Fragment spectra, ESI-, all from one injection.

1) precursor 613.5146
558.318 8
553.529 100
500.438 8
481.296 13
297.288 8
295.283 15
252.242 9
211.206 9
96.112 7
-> Formula candidates: C35H69N2O6- (score 0.35, explains 46%). Retention time: 362 s. Collision energy 30.

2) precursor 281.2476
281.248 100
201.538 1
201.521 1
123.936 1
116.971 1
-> Best ion formula, uncertain: C18H33O2-. A better scan would help confirm this. Retention time: 371 s. Collision energy 30.

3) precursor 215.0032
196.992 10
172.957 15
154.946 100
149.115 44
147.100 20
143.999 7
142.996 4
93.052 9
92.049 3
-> Unknown. The spectrum may be mixed. Retention time: 373 s. Collision energy 30.

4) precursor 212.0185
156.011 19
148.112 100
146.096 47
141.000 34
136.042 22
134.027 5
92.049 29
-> Not annotated. The spectrum may be mixed. Retention time: 370 s. Collision energy 30.

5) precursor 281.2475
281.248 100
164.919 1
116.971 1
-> Ion formula C18H33O2-; adduct and structure open. A better scan would help confirm this. Retention time: 383 s. Collision energy 30.

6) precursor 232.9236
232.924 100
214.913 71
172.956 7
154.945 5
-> Reads as inorganic or metal-containing ion. Retention time: 374 s. Collision energy 30.

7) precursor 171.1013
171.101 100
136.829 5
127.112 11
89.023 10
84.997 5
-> Best ion formula, uncertain: C9H15O3-. Retention time: 371 s. Collision energy 30.

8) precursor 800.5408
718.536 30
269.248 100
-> Best ion formula, uncertain: C43H79NO10P-. A better scan would help confirm this. Retention time: 377 s. Collision energy 30.
Assigned peaks: 269.248 = C17H33O2- | 718.536 = C39H77NO8P- (loss of C4H2O2)

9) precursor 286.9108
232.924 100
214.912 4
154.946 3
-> Reads as inorganic or metal-containing ion. A better scan would help confirm this. Retention time: 378 s. Collision energy 30.

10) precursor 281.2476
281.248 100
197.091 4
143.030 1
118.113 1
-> Best ion formula, uncertain: C18H33O2-. Retention time: 378 s. Collision energy 30.

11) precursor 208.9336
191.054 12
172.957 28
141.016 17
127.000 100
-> Likely magnesium adduct ion: MgC3H2O7Cl-. Retention time: 374 s. Collision energy 30.

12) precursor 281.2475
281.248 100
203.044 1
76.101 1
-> Best ion formula, uncertain: C18H33O2-. A better scan would help confirm this. Retention time: 362 s. Collision energy 30.

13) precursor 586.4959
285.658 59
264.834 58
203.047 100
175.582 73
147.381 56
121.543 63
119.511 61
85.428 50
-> Ion formula C35H69ClNO3-; adduct and structure open. Another ion of the same compound would help confirm this. Much of the strong signal is not assigned to this ion. Retention time: 368 s. Collision energy 30.

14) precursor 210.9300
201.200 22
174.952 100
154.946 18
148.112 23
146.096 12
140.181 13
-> Reads as inorganic or metal-containing ion. Retention time: 371 s. Collision energy 30.

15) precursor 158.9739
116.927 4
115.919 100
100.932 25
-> Reads as inorganic or metal-containing ion. Retention time: 380 s. Collision energy 30.

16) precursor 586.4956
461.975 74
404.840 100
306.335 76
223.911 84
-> Ion formula C35H69ClNO3-; adduct and structure open. Another ion of the same compound would help confirm this. Much of the strong signal is not assigned to this ion. Retention time: 363 s. Collision energy 30.

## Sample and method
Instrument: Thermo Q Exactive Plus Orbitrap
Study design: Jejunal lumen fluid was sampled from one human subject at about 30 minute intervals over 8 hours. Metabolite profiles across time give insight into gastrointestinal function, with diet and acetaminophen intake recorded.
Run type: pooled QC
Method: CSH, negative mode
Sample: material: Jejunum
Study: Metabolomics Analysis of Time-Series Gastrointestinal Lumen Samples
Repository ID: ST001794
